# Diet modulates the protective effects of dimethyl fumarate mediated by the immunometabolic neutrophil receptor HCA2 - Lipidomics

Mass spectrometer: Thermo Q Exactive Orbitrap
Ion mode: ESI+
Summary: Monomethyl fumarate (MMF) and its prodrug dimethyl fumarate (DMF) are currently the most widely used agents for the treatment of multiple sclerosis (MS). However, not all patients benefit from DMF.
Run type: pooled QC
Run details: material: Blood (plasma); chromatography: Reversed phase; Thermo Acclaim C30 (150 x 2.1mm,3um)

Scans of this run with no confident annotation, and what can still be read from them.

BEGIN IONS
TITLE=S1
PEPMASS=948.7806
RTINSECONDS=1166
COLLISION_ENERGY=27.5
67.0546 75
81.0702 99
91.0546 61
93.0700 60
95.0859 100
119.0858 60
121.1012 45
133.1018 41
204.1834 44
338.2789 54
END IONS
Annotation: Low-mass fragments fit 133.1018 C10H13+, 121.1012 C9H13+, 119.0858 C9H11+, 95.0859 C7H11+, 93.0700 C7H9+, 91.0546 C7H7+, 81.0702 C6H9+, 67.0546 C5H7+. Often a marker: 91.0546 (benzyl or tropylium); isomers are possible.

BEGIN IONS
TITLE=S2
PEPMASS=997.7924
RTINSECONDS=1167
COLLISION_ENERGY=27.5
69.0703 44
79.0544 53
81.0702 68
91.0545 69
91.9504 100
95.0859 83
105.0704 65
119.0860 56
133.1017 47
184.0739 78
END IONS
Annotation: Low-mass fragments fit 133.1017 C10H13+, 119.0860 C9H11+, 105.0704 C8H9+, 95.0859 C7H11+, 91.0545 C7H7+, 81.0702 C6H9+, 79.0544 C6H7+, 69.0703 C5H9+. Often a marker: 91.0545 (benzyl or tropylium); isomers are possible.

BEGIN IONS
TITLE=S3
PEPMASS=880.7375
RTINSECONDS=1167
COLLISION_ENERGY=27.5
67.0545 60 C5H7+
79.0547 25 C6H7+
81.0702 57 C6H9+
83.0860 36 C6H11+
91.9515 100
93.0707 38 C7H9+
95.0857 54 C7H11+
109.1014 25 C8H13+
123.1167 38 C9H15+
184.0742 27
END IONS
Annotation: Ion formula probably C56H98NO6+. Confidence 0.71.

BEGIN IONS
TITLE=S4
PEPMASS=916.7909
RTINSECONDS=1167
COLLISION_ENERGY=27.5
67.0546 42 C5H7+
81.0702 56 C6H9+
91.9514 100
95.0856 41 C7H11+
109.1011 33 C8H13+
121.1018 39 C9H13+
135.1174 35 C10H15+
279.2335 41 C18H31O2+
603.5322 45 C39H71O4+
779.5465 28
END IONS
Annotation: Ion formula probably C57H106NO7+. This scan alone may not settle the call. Confidence 0.79. The spectrum may be mixed.

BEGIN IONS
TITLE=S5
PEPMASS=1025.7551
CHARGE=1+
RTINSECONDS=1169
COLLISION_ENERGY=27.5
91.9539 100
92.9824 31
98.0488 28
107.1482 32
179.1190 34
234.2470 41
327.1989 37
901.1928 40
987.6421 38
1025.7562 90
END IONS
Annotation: The ion is C67H102NaO6+. Another ion of the same compound would help confirm this. Much of the strong signal is not assigned to this ion.

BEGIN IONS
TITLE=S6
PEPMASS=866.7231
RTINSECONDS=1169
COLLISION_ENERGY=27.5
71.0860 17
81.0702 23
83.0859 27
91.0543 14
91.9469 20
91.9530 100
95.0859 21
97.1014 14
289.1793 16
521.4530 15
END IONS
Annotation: Ion formula probably C55H96NO6+. Much of the strong signal is not assigned to this ion.

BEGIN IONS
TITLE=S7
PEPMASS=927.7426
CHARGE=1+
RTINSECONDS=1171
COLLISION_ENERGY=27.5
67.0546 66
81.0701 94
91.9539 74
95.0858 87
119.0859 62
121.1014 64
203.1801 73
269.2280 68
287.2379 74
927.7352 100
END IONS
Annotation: Low-mass fragments fit 121.1014 C9H13+, 119.0859 C9H11+, 95.0858 C7H11+, 81.0701 C6H9+, 67.0546 C5H7+.

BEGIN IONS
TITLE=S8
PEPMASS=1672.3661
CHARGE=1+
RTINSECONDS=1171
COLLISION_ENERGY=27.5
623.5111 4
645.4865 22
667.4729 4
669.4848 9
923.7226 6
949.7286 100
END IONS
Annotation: Ion formula probably C106H184NaO12+. Another ion of the same compound would help confirm this. Much of the strong signal is not assigned to this ion.

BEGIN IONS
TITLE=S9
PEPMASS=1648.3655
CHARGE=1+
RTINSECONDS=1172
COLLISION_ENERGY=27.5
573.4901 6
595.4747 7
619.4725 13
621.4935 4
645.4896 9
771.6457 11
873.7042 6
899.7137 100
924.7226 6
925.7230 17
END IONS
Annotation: The ion is C104H184NaO12+. Another ion of the same compound would help confirm this. Much of the strong signal is not assigned to this ion.

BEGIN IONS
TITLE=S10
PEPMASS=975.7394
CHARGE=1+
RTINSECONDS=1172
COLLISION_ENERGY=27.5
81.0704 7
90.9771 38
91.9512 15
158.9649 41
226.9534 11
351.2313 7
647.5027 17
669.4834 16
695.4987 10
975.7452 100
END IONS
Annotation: Ion formula probably C63H100NaO6+. This scan alone may not settle the call.

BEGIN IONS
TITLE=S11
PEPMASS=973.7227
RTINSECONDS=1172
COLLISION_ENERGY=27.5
81.0703 24 C6H9+
91.0547 16 C7H7+
91.9541 22
93.0706 23 C7H9+
95.0863 24 C7H11+
109.1022 16 C8H13+
623.5051 26
645.4868 57
717.4894 21 C47H66NaO4+
973.7247 100 precursor
END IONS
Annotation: Ion formula probably C63H98NaO6+.

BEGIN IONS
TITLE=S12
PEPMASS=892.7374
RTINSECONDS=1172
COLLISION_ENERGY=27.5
67.0546 35 C5H7+
69.0701 40 C5H9+
71.0860 46 C5H11+
79.0547 35 C6H7+
81.0703 100 C6H9+
85.1014 33 C6H13+
91.0545 37 C7H7+
91.9502 98
95.0859 66 C7H11+
97.1016 36 C7H13+
END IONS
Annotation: Ion formula probably C57H98NO6+. Confidence 0.55.

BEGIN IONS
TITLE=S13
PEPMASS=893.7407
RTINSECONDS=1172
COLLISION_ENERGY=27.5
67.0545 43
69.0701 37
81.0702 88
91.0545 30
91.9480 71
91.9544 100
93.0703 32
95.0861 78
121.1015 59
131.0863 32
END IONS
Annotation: Ion formula probably C57H98NO6+. The selected precursor is its M+1 isotope peak. Confidence 0.77.

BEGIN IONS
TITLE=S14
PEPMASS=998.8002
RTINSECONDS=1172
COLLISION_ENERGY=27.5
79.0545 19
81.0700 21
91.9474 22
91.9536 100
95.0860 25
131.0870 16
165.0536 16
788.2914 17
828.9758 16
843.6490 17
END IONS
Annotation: Low-mass fragments fit 131.0870 C10H11+, 95.0860 C7H11+, 81.0700 C6H9+, 79.0545 C6H7+.

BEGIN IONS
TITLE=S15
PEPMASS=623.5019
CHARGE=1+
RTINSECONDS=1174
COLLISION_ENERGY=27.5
67.0546 94 C5H7+
69.0703 36 C5H9+
79.0546 34 C6H7+
81.0702 100 C6H9+
91.0545 49 C7H7+
93.0703 45 C7H9+
95.0858 82 C7H11+
109.1018 49 C8H13+
119.0860 55 C9H11+
337.2750 45 C21H37O3+
END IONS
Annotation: Ion formula probably C41H67O4+.

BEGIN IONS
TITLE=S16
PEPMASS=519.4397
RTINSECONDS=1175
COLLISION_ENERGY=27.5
57.0704 51 C4H9+
67.0545 55 C5H7+
69.0703 43 C5H9+
81.0703 58 C6H9+
83.0858 60 C6H11+
91.9535 77
95.0858 100 C7H11+
109.1016 85 C8H13+
121.1017 36 C9H13+
519.4422 69 precursor
END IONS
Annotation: C33H59O4+; most likely C33H60O5 as [M+H-H2O]+. No structure assigned. Confidence 0.89.

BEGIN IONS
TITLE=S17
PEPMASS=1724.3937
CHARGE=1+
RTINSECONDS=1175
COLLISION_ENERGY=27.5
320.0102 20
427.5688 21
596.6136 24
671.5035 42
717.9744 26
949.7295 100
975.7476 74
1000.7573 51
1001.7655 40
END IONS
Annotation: Ion formula probably C110H188NaO12+. Another ion of the same compound would help confirm this. Much of the strong signal is not assigned to this ion.

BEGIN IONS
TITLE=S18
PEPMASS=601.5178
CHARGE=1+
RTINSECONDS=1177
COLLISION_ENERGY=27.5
67.0546 61 C5H7+
69.0702 54 C5H9+
81.0702 98 C6H9+
83.0858 45 C6H11+
93.0703 31 C7H9+
95.0859 100 C7H11+
109.1016 56 C8H13+
121.1016 41 C9H13+
123.1171 32 C9H15+
601.5217 61 precursor
END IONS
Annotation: C39H69O4+; most likely C39H70O5 as [M+H-H2O]+. No structure assigned. Confidence 0.90.

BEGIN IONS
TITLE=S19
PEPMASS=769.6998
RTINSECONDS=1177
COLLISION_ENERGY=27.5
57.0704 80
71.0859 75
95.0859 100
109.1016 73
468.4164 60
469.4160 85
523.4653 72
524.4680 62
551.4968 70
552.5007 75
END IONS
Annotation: Low-mass fragments fit 109.1016 C8H13+, 95.0859 C7H11+, 71.0859 C5H11+, 57.0704 C4H9+.

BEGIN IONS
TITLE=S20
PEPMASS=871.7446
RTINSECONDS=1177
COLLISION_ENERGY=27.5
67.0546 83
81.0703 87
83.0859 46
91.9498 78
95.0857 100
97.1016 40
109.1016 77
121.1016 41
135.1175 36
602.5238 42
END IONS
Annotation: Low-mass fragments fit 135.1175 C10H15+, 121.1016 C9H13+, 109.1016 C8H13+, 97.1016 C7H13+, 95.0857 C7H11+, 83.0859 C6H11+, 81.0703 C6H9+, 67.0546 C5H7+.

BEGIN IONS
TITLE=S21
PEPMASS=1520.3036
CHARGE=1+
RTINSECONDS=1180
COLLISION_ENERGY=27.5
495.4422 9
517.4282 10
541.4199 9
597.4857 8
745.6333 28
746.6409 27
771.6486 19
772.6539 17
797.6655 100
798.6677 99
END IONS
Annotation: Ion formula probably C94H176NaO12+. Another ion of the same compound would help confirm this. Much of the strong signal is not assigned to this ion.

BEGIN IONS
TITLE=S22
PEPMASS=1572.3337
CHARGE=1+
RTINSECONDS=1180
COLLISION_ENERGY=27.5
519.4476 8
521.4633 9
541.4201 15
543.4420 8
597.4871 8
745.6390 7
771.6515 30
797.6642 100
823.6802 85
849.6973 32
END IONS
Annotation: Ion formula probably C98H180NaO12+. Another ion of the same compound would help confirm this. Much of the strong signal is not assigned to this ion.

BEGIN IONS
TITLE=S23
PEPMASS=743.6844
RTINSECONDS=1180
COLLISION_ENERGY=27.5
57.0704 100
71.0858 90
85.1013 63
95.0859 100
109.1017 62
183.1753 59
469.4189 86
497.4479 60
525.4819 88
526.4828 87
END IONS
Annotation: Low-mass fragments fit 109.1017 C8H13+, 95.0859 C7H11+, 85.1013 C6H13+, 71.0858 C5H11+, 57.0704 C4H9+.

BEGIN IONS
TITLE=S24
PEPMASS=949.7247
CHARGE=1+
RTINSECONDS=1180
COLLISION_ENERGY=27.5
67.0546 12 C5H7+
81.0701 14 C6H9+
91.9467 9
91.9529 30
93.0704 11 C7H9+
95.0858 11 C7H11+
623.5087 11 C41H67O4+
645.4891 22
647.5016 9
949.7286 100 precursor
END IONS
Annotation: Ion formula probably C61H98NaO6+. Likely class: Glycerolipids. This scan alone may not settle the call. Confidence 0.78.

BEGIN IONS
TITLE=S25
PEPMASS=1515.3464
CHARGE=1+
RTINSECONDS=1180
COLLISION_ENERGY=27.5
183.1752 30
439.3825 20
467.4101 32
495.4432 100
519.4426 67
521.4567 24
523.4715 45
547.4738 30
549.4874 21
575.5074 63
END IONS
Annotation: The ion is C94H180NO12+. Another ion of the same compound would help confirm this. Much of the strong signal is not assigned to this ion.

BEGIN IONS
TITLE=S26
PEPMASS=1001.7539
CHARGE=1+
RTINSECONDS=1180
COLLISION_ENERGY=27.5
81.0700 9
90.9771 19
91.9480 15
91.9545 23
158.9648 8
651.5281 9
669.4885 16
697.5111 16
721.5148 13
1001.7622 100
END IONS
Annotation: Low-mass fragments fit 81.0700 C6H9+.

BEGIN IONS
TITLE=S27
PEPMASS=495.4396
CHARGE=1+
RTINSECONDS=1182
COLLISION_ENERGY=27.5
57.0704 100 C4H9+
71.0859 92 C5H11+
81.0702 42 C6H9+
83.0858 42 C6H11+
85.1015 70 C6H13+
95.0859 92 C7H11+
97.1018 23 C7H13+
109.1016 79 C8H13+
183.1753 37 C12H23O+
495.4425 90 precursor
END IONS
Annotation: Ion formula probably C31H59O4+.

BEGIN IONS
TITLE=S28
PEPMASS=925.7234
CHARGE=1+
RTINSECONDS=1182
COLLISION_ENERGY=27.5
67.0543 6 C5H7+
81.0702 9 C6H9+
91.9518 7
95.0856 8 C7H11+
337.2772 5 C21H37O3+
599.5052 12
621.4888 21
623.5081 6
645.4869 36
925.7289 100 precursor
END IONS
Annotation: Ion formula probably C59H98NaO6+.

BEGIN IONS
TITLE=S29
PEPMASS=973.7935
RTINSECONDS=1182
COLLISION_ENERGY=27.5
79.0545 46 C6H7+
81.0702 100 C6H9+
91.0545 71 C7H7+
93.0702 71 C7H9+
95.0858 86 C7H11+
107.0861 39 C8H11+
109.1018 47 C8H13+
119.0859 66 C9H11+
121.1015 40 C9H13+
133.1016 55 C10H13+
END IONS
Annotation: Ion formula probably C62H105N2O6+. Another ion of the same compound would help confirm this. Confidence 0.52.

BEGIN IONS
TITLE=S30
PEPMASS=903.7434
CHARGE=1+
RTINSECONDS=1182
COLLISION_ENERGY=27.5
67.0545 59 C5H7+
81.0701 100 C6H9+
95.0858 86 C7H11+
121.1016 44 C9H13+
203.1804 55 C15H23+
269.2271 62 C20H29+
287.2377 95 C20H31O+
337.2741 66 C21H37O3+
599.5045 42 C39H67O4+
903.7456 41 precursor
END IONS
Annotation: Ion formula probably C59H99O6+.

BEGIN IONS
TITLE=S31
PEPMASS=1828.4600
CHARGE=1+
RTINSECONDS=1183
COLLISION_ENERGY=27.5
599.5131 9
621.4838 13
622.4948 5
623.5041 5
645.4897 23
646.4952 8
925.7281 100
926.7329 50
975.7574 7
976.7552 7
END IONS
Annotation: The ion is C118H196NaO12+. Another ion of the same compound would help confirm this. Much of the strong signal is not assigned to this ion.

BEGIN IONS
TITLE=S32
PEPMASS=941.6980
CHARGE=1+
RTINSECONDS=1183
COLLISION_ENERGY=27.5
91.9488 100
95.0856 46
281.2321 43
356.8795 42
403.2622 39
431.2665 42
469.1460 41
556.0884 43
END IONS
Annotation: Ion formula probably C59H98KO6+. Another ion of the same compound would help confirm this. Much of the strong signal is not assigned to this ion.

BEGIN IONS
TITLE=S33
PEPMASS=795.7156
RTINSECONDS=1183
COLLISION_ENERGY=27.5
57.0705 53 C4H9+
91.9521 100
95.0859 81 C7H11+
109.1019 61 C8H13+
496.4460 53
497.4483 89
498.4563 53 C30H60NO4+
521.4503 69 C28H61N2O6+
522.4514 62 C32H60NO4+
578.5156 52 C36H68NO4+
END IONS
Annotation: Ion formula probably C48H95N2O6+. Another ion of the same compound would help confirm this. Confidence 0.55.

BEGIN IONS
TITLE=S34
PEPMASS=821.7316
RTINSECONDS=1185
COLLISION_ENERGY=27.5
67.0545 51 C5H7+
81.0703 82 C6H9+
83.0857 61 C6H11+
95.0859 100 C7H11+
96.0891 55
109.1015 85 C8H13+
521.4520 85 C28H61N2O6+
522.4587 91
523.4664 87
524.4631 80
END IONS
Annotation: Ion formula probably C50H97N2O6+. Another ion of the same compound would help confirm this. Confidence 0.70.
